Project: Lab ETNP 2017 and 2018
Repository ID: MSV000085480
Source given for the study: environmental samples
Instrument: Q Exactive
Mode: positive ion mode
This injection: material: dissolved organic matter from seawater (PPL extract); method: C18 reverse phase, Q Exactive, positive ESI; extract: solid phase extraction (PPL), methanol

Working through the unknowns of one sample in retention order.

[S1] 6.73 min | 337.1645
- [105.0699, 34] = C8H9+
- [119.0854, 33] = C9H11+
- [135.0804, 33] = C9H11O+
- [143.0854, 38] = C11H11+
- [145.1013, 47] = C11H13+
- [157.1012, 48] = C12H13+
- [159.1168, 36] = C12H15+
- [171.1168, 56] = C13H15+
- [173.0962, 35] = C12H13O+
- [175.1116, 34] = C12H15O+
- [185.0960, 37] = C13H13O+
- [185.1324, 38] = C14H17+
- [189.0907, 45] = C12H13O2+
- [199.1115, 53] = C14H15O+
- [203.1063, 37] = C13H15O2+
- [213.1273, 49] = C15H17O+
- [217.0846, 38]
- [217.1220, 47] = C14H17O2+
- [227.1072, 39] = C15H15O2+
- [227.1425, 34] = C16H19O+
- [231.1007, 40] = C14H15O3+
- [231.1376, 55] = C15H19O2+
- [241.1223, 37] = C16H17O2+
- [245.1163, 38] = C15H17O3+
- [245.1538, 43] = C16H21O2+
- [259.1335, 77] = C16H19O3+
- [261.1241, 100]
- [273.1485, 66] = C17H21O3+
- [277.1442, 33] = C16H21O4+
- [287.1284, 41] = C17H19O4+
- [291.1595, 49] = C17H23O4+
- [301.1436, 54] = C18H21O4+
- [305.1107, 41]
- [305.1405, 35]
- [319.1544, 90] = C18H23O5+
- [337.1645, 94] = C18H25O6+ precursor
-> Likely formula C18H24O6 ([M+H]+, ion C18H25O6+).

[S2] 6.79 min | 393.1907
- [105.0699, 38] = C8H9+
- [109.0649, 40] = C7H9O+
- [119.0856, 34] = C9H11+
- [133.1013, 40] = C10H13+
- [135.0804, 35] = C9H11O+
- [157.1013, 44] = C12H13+
- [159.1169, 42] = C12H15+
- [171.1171, 40] = C13H15+
- [173.0959, 34] = C12H13O+
- [185.0962, 35] = C13H13O+
- [199.1121, 43] = C14H15O+
- [213.0903, 37] = C14H13O2+
- [227.1072, 46] = C15H15O2+
- [227.1426, 34] = C16H19O+
- [241.1229, 65] = C16H17O2+
- [245.1174, 36] = C15H17O3+
- [255.1018, 50]
- [255.1382, 61] = C17H19O2+
- [269.1182, 40]
- [269.1538, 53] = C18H21O2+
- [273.1123, 36] = C16H17O4+
- [287.1317, 44]
- [287.1600, 39]
- [297.1124, 34] = C18H17O4+
- [297.1487, 45] = C19H21O3+
- [301.1443, 43] = C18H21O4+
- [315.1228, 48] = C18H19O5+
- [315.1598, 62] = C19H23O4+
- [329.1379, 38] = C19H21O5+
- [329.1753, 52] = C20H25O4+
- [333.1353, 42]
- [333.1653, 37]
- [343.1570, 35]
- [357.1701, 49] = C21H25O5+
- [375.1814, 68]
- [393.1922, 100] = C21H29O7+ precursor
-> Likely formula C21H28O7 ([M+H]+, ion C21H29O7+).

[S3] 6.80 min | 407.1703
- [95.0491, 11] = C6H7O+
- [105.0694, 11] = C8H9+
- [107.0858, 11] = C8H11+
- [109.0649, 12] = C7H9O+
- [119.0855, 13] = C9H11+
- [135.0806, 10] = C9H11O+
- [157.1010, 10] = C12H13+
- [171.1168, 10] = C13H15+
- [173.0959, 11] = C12H13O+
- [185.0957, 12] = C13H13O+
- [197.1324, 12] = C15H17+
- [223.1135, 11]
- [227.1071, 10] = C15H15O2+
- [241.1232, 13] = C16H17O2+
- [255.1388, 11] = C17H19O2+
- [269.1173, 17] = C17H17O3+
- [283.1333, 14] = C18H19O3+
- [297.1128, 11] = C18H17O4+
- [297.1458, 11]
- [301.1438, 13] = C18H21O4+
- [311.1280, 14] = C19H19O4+
- [311.1647, 12] = C20H23O3+
- [315.1231, 10] = C18H19O5+
- [315.1606, 12]
- [329.1391, 20] = C19H21O5+
- [343.1537, 13] = C20H23O5+
- [347.1503, 10]
- [357.1325, 10] = C20H21O6+
- [361.1618, 12]
- [371.1866, 11]
- [371.2689, 11]
- [375.1430, 14] = C20H23O7+
- [389.1541, 14]
- [389.1969, 12]
- [389.2797, 100]
- [407.1693, 43] = C21H27O8+ precursor
-> Tentative composition C21H27O8+.

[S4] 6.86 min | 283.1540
- [107.0856, 68] = C8H11+
- [109.0648, 41] = C7H9O+
- [113.0596, 53] = C6H9O2+
- [119.0854, 49] = C9H11+
- [121.1013, 35] = C9H13+
- [123.0804, 38] = C8H11O+
- [131.0856, 40] = C10H11+
- [135.0807, 40] = C9H11O+
- [137.0598, 46] = C8H9O2+
- [145.0647, 36] = C10H9O+
- [145.1013, 46] = C11H13+
- [147.0805, 37] = C10H11O+
- [149.0961, 46] = C10H13O+
- [159.1170, 39] = C12H15+
- [163.0754, 78] = C10H11O2+
- [163.1117, 49] = C11H15O+
- [173.0965, 36] = C12H13O+
- [177.0911, 65] = C11H13O2+
- [177.1273, 43] = C12H17O+
- [181.0862, 90] = C10H13O3+
- [181.1219, 42] = C11H17O2+
- [187.1120, 43] = C13H15O+
- [191.0705, 71]
- [191.1065, 64] = C12H15O2+
- [205.0862, 76] = C12H13O3+
- [205.1225, 100] = C13H17O2+
- [207.1018, 41] = C12H15O3+
- [209.0806, 41] = C11H13O4+
- [223.0963, 68] = C12H15O4+
- [223.1318, 91]
- [233.1176, 45] = C14H17O3+
- [247.1329, 41] = C15H19O3+
- [251.0893, 42]
- [251.1284, 56] = C14H19O4+
- [265.1433, 98] = C15H21O4+
- [283.1521, 37] = C15H23O5+ precursor
-> Likely formula C15H22O5 ([M+H]+, ion C15H23O5+). This scan alone may not settle the call.
Chance of each structure for C15H22O5 [M+H]+: artemisinin, CC1CCC2C(C)C(=O)OC3OC4(C)CCC1C32OO4: 0.30; CC1CCC2CC(=O)OC3(C)OC4(C)CCC1C23OO4: 0.09; CC1CCC2C(C)C(=O)OC3OC4CC1C32OC4(C)O: 0.08; something else: 0.53

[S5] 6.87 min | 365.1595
- [107.0856, 26] = C8H11+
- [109.0648, 26] = C7H9O+
- [119.0855, 29] = C9H11+
- [157.1011, 37] = C12H13+
- [161.0963, 30] = C11H13O+
- [171.1166, 32] = C13H15+
- [173.0963, 31] = C12H13O+
- [185.0966, 31] = C13H13O+
- [187.1117, 28] = C13H15O+
- [199.1117, 39] = C14H15O+
- [213.0916, 26] = C14H13O2+
- [213.1273, 32] = C15H17O+
- [217.1221, 27] = C14H17O2+
- [227.1069, 48] = C15H15O2+
- [231.1374, 27] = C15H19O2+
- [241.1225, 44] = C16H17O2+
- [241.1583, 25] = C17H21O+
- [245.1172, 32] = C15H17O3+
- [255.1384, 35] = C17H19O2+
- [259.1324, 43] = C16H19O3+
- [269.1198, 28]
- [269.1527, 36] = C18H21O2+
- [273.1126, 29] = C16H17O4+
- [273.1492, 33] = C17H21O3+
- [287.1283, 54] = C17H19O4+
- [287.1642, 50] = C18H23O3+
- [301.1435, 37] = C18H21O4+
- [301.1799, 30]
- [305.1389, 38] = C17H21O5+
- [315.1232, 27] = C18H19O5+
- [315.1598, 33]
- [319.1544, 33] = C18H23O5+
- [329.1752, 33]
- [347.1487, 51] = C19H23O6+
- [347.1861, 57]
- [365.1585, 100] = C19H25O7+ precursor
-> Composition C19H25O7+; not identified further.

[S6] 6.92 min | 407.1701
- [93.0700, 20] = C7H9+
- [95.0491, 22] = C6H7O+
- [107.0856, 19] = C8H11+
- [109.0648, 24] = C7H9O+
- [119.0855, 21] = C9H11+
- [145.1012, 19] = C11H13+
- [157.1008, 26] = C12H13+
- [171.1168, 24] = C13H15+
- [173.0963, 23] = C12H13O+
- [177.0908, 20] = C11H13O2+
- [199.1114, 19] = C14H15O+
- [201.0901, 19] = C13H13O2+
- [213.0909, 21] = C14H13O2+
- [215.1069, 23] = C14H15O2+
- [227.1077, 24]
- [241.1231, 24] = C16H17O2+
- [255.1378, 22] = C17H19O2+
- [269.1177, 26] = C17H17O3+
- [269.1522, 23]
- [283.1329, 26] = C18H19O3+
- [297.1484, 21] = C19H21O3+
- [301.1438, 25] = C18H21O4+
- [311.1279, 21] = C19H19O4+
- [311.1646, 22] = C20H23O3+
- [315.1591, 23] = C19H23O4+
- [329.1384, 34] = C19H21O5+
- [329.1752, 29] = C20H25O4+
- [343.1907, 20]
- [347.1506, 18]
- [357.1361, 21]
- [357.1680, 19]
- [361.1642, 21] = C20H25O6+
- [371.1869, 20]
- [375.1414, 19]
- [389.1551, 26]
- [407.1679, 100] = C21H27O8+ precursor
-> Likely formula C21H26O8 ([M+H]+, ion C21H27O8+).

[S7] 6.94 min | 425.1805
- [83.0492, 31] = C5H7O+
- [95.0492, 43] = C6H7O+
- [105.0696, 32] = C8H9+
- [107.0856, 35] = C8H11+
- [109.0649, 42] = C7H9O+
- [111.0441, 40] = C6H7O2+
- [119.0859, 32] = C9H11+
- [129.0550, 30] = C6H9O3+
- [137.0597, 67] = C8H9O2+
- [139.0307, 71]
- [157.1011, 35] = C12H13+
- [159.0805, 35] = C11H11O+
- [171.1171, 30] = C13H15+
- [173.0959, 31] = C12H13O+
- [175.0077, 100] = C2H7O9+
- [177.0910, 33] = C11H13O2+
- [187.1119, 30] = C13H15O+
- [217.1221, 31] = C14H17O2+
- [227.1076, 50] = C15H15O2+
- [241.1229, 50] = C16H17O2+
- [245.0836, 40]
- [245.1163, 30] = C15H17O3+
- [259.1333, 39] = C16H19O3+
- [269.1175, 37]
- [283.1331, 35] = C18H19O3+
- [287.1285, 46] = C17H19O4+
- [297.1121, 37] = C18H17O4+
- [301.1437, 42] = C18H21O4+
- [315.1231, 45] = C18H19O5+
- [315.1590, 35] = C19H23O4+
- [329.1389, 54] = C19H21O5+
- [347.1497, 61] = C19H23O6+
- [365.1608, 31]
- [375.1429, 35] = C20H23O7+
- [393.1544, 31] = C20H25O8+
- [425.1827, 80] = C21H29O9+ precursor
-> Likely formula C21H28O9 ([M+H]+, ion C21H29O9+).

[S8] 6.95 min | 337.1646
- [95.0856, 28] = C7H11+
- [107.0854, 44] = C8H11+
- [109.0647, 32] = C7H9O+
- [119.0857, 32] = C9H11+
- [123.0802, 28] = C8H11O+
- [143.0857, 31] = C11H11+
- [145.1012, 42] = C11H13+
- [157.1010, 43] = C12H13+
- [159.0802, 30] = C11H11O+
- [159.1170, 31] = C12H15+
- [161.0961, 30] = C11H13O+
- [171.1167, 34] = C13H15+
- [173.0959, 38] = C12H13O+
- [175.1121, 29] = C12H15O+
- [185.0960, 34] = C13H13O+
- [189.0911, 35] = C12H13O2+
- [199.1119, 51] = C14H15O+
- [203.1068, 41] = C13H15O2+
- [213.1277, 50] = C15H17O+
- [217.0861, 34] = C13H13O3+
- [217.1224, 46] = C14H17O2+
- [231.1020, 39] = C14H15O3+
- [231.1379, 52] = C15H19O2+
- [241.1228, 39] = C16H17O2+
- [245.1172, 47] = C15H17O3+
- [245.1538, 31] = C16H21O2+
- [259.0960, 30] = C15H15O4+
- [259.1340, 94]
- [273.1494, 63] = C17H21O3+
- [277.1444, 43] = C16H21O4+
- [287.1293, 38]
- [291.1602, 41]
- [301.1446, 42]
- [305.1408, 35]
- [319.1552, 89]
- [337.1651, 100] = C18H25O6+ precursor
-> Likely formula C18H24O6 ([M+H]+, ion C18H25O6+).

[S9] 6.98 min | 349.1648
- [95.0857, 18] = C7H11+
- [107.0856, 21] = C8H11+
- [119.0856, 27] = C9H11+
- [135.0803, 18] = C9H11O+
- [145.1013, 27] = C11H13+
- [157.1011, 22] = C12H13+
- [159.1166, 22] = C12H15+
- [161.0964, 22] = C11H13O+
- [169.1010, 19] = C13H13+
- [171.1166, 26] = C13H15+
- [183.1168, 23] = C14H15+
- [185.0966, 19] = C13H13O+
- [187.1118, 32] = C13H15O+
- [197.0957, 21] = C14H13O+
- [197.1330, 24] = C15H17+
- [211.1121, 25] = C15H15O+
- [215.1066, 28] = C14H15O2+
- [225.1280, 21] = C16H17O+
- [229.1203, 29]
- [243.1362, 27]
- [253.1230, 22] = C17H17O2+
- [257.1280, 92]
- [257.1542, 27] = C17H21O2+
- [271.1331, 41] = C17H19O3+
- [271.1697, 24] = C18H23O2+
- [285.1230, 100]
- [285.1500, 22]
- [289.1439, 29] = C17H21O4+
- [299.1280, 22] = C18H19O4+
- [303.1596, 34] = C18H23O4+
- [313.1436, 20] = C19H21O4+
- [313.1801, 23]
- [317.1469, 58]
- [331.1541, 53] = C19H23O5+
- [331.1910, 40]
- [349.1646, 87] = C19H25O6+ precursor
-> Likely formula C19H24O6 ([M+H]+, ion C19H25O6+).

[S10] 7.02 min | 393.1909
- [95.0490, 26] = C6H7O+
- [105.0701, 26] = C8H9+
- [119.0857, 31] = C9H11+
- [145.1012, 27] = C11H13+
- [147.0807, 26] = C10H11O+
- [157.1010, 32] = C12H13+
- [159.1170, 26] = C12H15+
- [161.0961, 26] = C11H13O+
- [173.0958, 29] = C12H13O+
- [183.1161, 31] = C14H15+
- [199.1120, 30] = C14H15O+
- [203.1074, 27] = C13H15O2+
- [213.1270, 33] = C15H17O+
- [215.1066, 27] = C14H15O2+
- [227.1073, 30] = C15H15O2+
- [227.1437, 28] = C16H19O+
- [229.1225, 27] = C15H17O2+
- [241.1226, 29] = C16H17O2+
- [255.1387, 41] = C17H19O2+
- [269.1176, 30]
- [269.1539, 47] = C18H21O2+
- [273.1490, 29] = C17H21O3+
- [283.1331, 29] = C18H19O3+
- [287.1279, 32] = C17H19O4+
- [287.1640, 30] = C18H23O3+
- [297.1488, 35] = C19H21O3+
- [301.1440, 32] = C18H21O4+
- [315.1225, 35] = C18H19O5+
- [315.1600, 53] = C19H23O4+
- [329.1750, 30] = C20H25O4+
- [333.1697, 34] = C19H25O5+
- [343.1548, 38] = C20H23O5+
- [357.1706, 31] = C21H25O5+
- [361.1689, 30]
- [375.1818, 50]
- [393.1921, 100] = C21H29O7+ precursor
-> Likely formula C21H28O7 ([M+H]+, ion C21H29O7+).

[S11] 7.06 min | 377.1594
- [95.0493, 19] = C6H7O+
- [105.0701, 20] = C8H9+
- [109.0650, 19] = C7H9O+
- [119.0855, 23] = C9H11+
- [133.1015, 21] = C10H13+
- [135.0806, 20] = C9H11O+
- [145.1012, 22] = C11H13+
- [157.1015, 22] = C12H13+
- [171.1168, 24] = C13H15+
- [173.0955, 23] = C12H13O+
- [183.1164, 22] = C14H15+
- [197.0965, 24] = C14H13O+
- [211.1119, 23] = C15H15O+
- [213.1284, 21]
- [215.1060, 23] = C14H15O2+
- [225.1278, 21] = C16H17O+
- [229.1226, 20] = C15H17O2+
- [239.1435, 20] = C17H19O+
- [243.1378, 21] = C16H19O2+
- [253.1241, 19]
- [257.1543, 25] = C17H21O2+
- [267.1384, 20] = C18H19O2+
- [271.1343, 21]
- [281.1540, 31] = C19H21O2+
- [285.1489, 29] = C18H21O3+
- [299.1281, 33] = C18H19O4+
- [299.1648, 42] = C19H23O3+
- [313.1803, 23]
- [317.1395, 24]
- [327.1227, 20] = C19H19O5+
- [327.1596, 25]
- [331.1538, 30] = C19H23O5+
- [341.1751, 26]
- [359.1484, 22] = C20H23O6+
- [359.1857, 45]
- [377.1583, 100] = C20H25O7+ precursor
-> Composition C20H25O7+; not identified further.

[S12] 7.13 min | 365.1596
- [107.0856, 28] = C8H11+
- [109.0648, 28] = C7H9O+
- [119.0857, 25] = C9H11+
- [135.0805, 24] = C9H11O+
- [145.1012, 25] = C11H13+
- [157.1012, 28] = C12H13+
- [159.1169, 26] = C12H15+
- [161.0959, 25] = C11H13O+
- [171.1169, 32] = C13H15+
- [185.0959, 36] = C13H13O+
- [185.1324, 24] = C14H17+
- [187.1117, 24] = C13H15O+
- [199.1116, 44] = C14H15O+
- [203.1064, 28] = C13H15O2+
- [213.1275, 27] = C15H17O+
- [217.1226, 29] = C14H17O2+
- [227.1075, 41] = C15H15O2+
- [241.1229, 39] = C16H17O2+
- [245.1167, 29] = C15H17O3+
- [255.1018, 26] = C16H15O3+
- [259.1330, 33] = C16H19O3+
- [269.1191, 24]
- [269.1535, 29] = C18H21O2+
- [273.1131, 28] = C16H17O4+
- [273.1490, 23] = C17H21O3+
- [287.1281, 41] = C17H19O4+
- [287.1643, 35] = C18H23O3+
- [301.1437, 26] = C18H21O4+
- [301.1798, 29]
- [305.1394, 31]
- [315.1237, 30]
- [319.1541, 25] = C18H23O5+
- [329.1752, 38]
- [347.1485, 35] = C19H23O6+
- [347.1856, 45]
- [365.1586, 100] = C19H25O7+ precursor
-> Likely formula C19H24O7 ([M+H]+, ion C19H25O7+).

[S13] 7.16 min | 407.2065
- [95.0858, 61] = C7H11+
- [107.0856, 71] = C8H11+
- [109.0649, 63] = C7H9O+
- [119.0854, 74] = C9H11+
- [145.1010, 59] = C11H13+
- [157.1013, 69] = C12H13+
- [159.0808, 63] = C11H11O+
- [159.1170, 71] = C12H15+
- [161.0959, 60] = C11H13O+
- [171.1167, 66] = C13H15+
- [173.0959, 77] = C12H13O+
- [195.1170, 64] = C15H15+
- [199.1119, 63] = C14H15O+
- [227.1074, 83] = C15H15O2+
- [241.1230, 87] = C16H17O2+
- [255.1373, 78] = C17H19O2+
- [269.1205, 81]
- [269.1525, 97]
- [283.1330, 93]
- [283.1695, 78] = C19H23O2+
- [287.1286, 62] = C17H19O4+
- [297.1122, 63]
- [297.1487, 82] = C19H21O3+
- [301.1436, 69] = C18H21O4+
- [311.1274, 83] = C19H19O4+
- [311.1644, 91] = C20H23O3+
- [329.1386, 100] = C19H21O5+
- [329.1757, 81]
- [343.1531, 61] = C20H23O5+
- [343.1917, 68]
- [357.1328, 62]
- [361.1678, 60]
- [371.1852, 70] = C22H27O5+
- [375.1394, 76]
- [389.1505, 74]
- [389.2037, 92]
-> Tentative composition C22H31O7+.

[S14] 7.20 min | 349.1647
- [93.0699, 24] = C7H9+
- [105.0698, 28] = C8H9+
- [107.0854, 28] = C8H11+
- [109.0649, 28] = C7H9O+
- [119.0856, 38] = C9H11+
- [143.0855, 26] = C11H11+
- [145.1012, 24] = C11H13+
- [157.1010, 36] = C12H13+
- [159.1168, 26] = C12H15+
- [169.1012, 28] = C13H13+
- [171.1166, 32] = C13H15+
- [173.0963, 24] = C12H13O+
- [183.1166, 32] = C14H15+
- [185.1323, 26] = C14H17+
- [187.1120, 31] = C13H15O+
- [197.1324, 33] = C15H17+
- [201.1273, 26] = C14H17O+
- [211.1120, 30] = C15H15O+
- [215.1068, 34] = C14H15O2+
- [225.1277, 39] = C16H17O+
- [229.1228, 44] = C15H17O2+
- [243.1383, 40] = C16H19O2+
- [253.1224, 29] = C17H17O2+
- [257.1170, 27] = C16H17O3+
- [257.1539, 37] = C17H21O2+
- [271.1332, 50] = C17H19O3+
- [271.1676, 28]
- [285.1488, 49] = C18H21O3+
- [285.1850, 31]
- [289.1436, 35] = C17H21O4+
- [303.1591, 38] = C18H23O4+
- [313.1805, 30]
- [317.1401, 27]
- [331.1538, 54] = C19H23O5+
- [331.1908, 50]
- [349.1642, 100] = C19H25O6+ precursor
-> Likely formula C19H24O6 ([M+H]+, ion C19H25O6+).

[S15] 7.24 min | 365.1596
- [107.0855, 32] = C8H11+
- [119.0856, 26] = C9H11+
- [135.0806, 23] = C9H11O+
- [145.1010, 26] = C11H13+
- [157.1013, 30] = C12H13+
- [161.0961, 22] = C11H13O+
- [171.1167, 29] = C13H15+
- [173.1326, 24] = C13H17+
- [185.0962, 27] = C13H13O+
- [185.1325, 24] = C14H17+
- [199.1118, 46] = C14H15O+
- [213.0915, 27] = C14H13O2+
- [213.1275, 30] = C15H17O+
- [217.1222, 28] = C14H17O2+
- [227.1071, 35] = C15H15O2+
- [231.1014, 25] = C14H15O3+
- [241.1223, 38] = C16H17O2+
- [245.1174, 32] = C15H17O3+
- [255.1012, 23] = C16H15O3+
- [255.1385, 27] = C17H19O2+
- [259.1323, 29] = C16H19O3+
- [269.1533, 32] = C18H21O2+
- [273.1488, 26] = C17H21O3+
- [287.1281, 40] = C17H19O4+
- [287.1641, 32] = C18H23O3+
- [301.1433, 28] = C18H21O4+
- [301.1797, 32]
- [305.1388, 30] = C17H21O5+
- [315.1231, 24] = C18H19O5+
- [315.1562, 26]
- [319.1540, 26] = C18H23O5+
- [329.1748, 36]
- [333.1354, 28]
- [347.1486, 26] = C19H23O6+
- [347.1856, 42]
- [365.1577, 100] = C19H25O7+ precursor
-> Likely formula C19H24O7 ([M+H]+, ion C19H25O7+).

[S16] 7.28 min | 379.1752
- [119.0855, 29] = C9H11+
- [131.0854, 31] = C10H11+
- [145.1010, 28] = C11H13+
- [157.1011, 37] = C12H13+
- [159.1167, 30] = C12H15+
- [171.1169, 38] = C13H15+
- [173.0963, 31] = C12H13O+
- [175.0756, 29] = C11H11O2+
- [185.0960, 38] = C13H13O+
- [199.1119, 32] = C14H15O+
- [203.1063, 34] = C13H15O2+
- [213.0919, 29] = C14H13O2+
- [213.1278, 36] = C15H17O+
- [215.1068, 31] = C14H15O2+
- [227.1067, 40] = C15H15O2+
- [227.1424, 27] = C16H19O+
- [241.1226, 45] = C16H17O2+
- [245.1161, 29]
- [255.1387, 40] = C17H19O2+
- [259.1327, 32] = C16H19O3+
- [269.1177, 34] = C17H17O3+
- [269.1527, 31] = C18H21O2+
- [273.1488, 38] = C17H21O3+
- [283.1331, 40] = C18H19O3+
- [287.1282, 44] = C17H19O4+
- [287.1648, 28] = C18H23O3+
- [301.1437, 65] = C18H21O4+
- [301.1801, 31] = C19H25O3+
- [315.1590, 38] = C19H23O4+
- [319.1546, 41] = C18H23O5+
- [329.1382, 34] = C19H21O5+
- [333.1693, 38] = C19H25O5+
- [343.1535, 37] = C20H23O5+
- [347.1499, 40]
- [361.1617, 51]
- [379.1749, 100] = C20H27O7+ precursor
-> Likely formula C20H26O7 ([M+H]+, ion C20H27O7+).
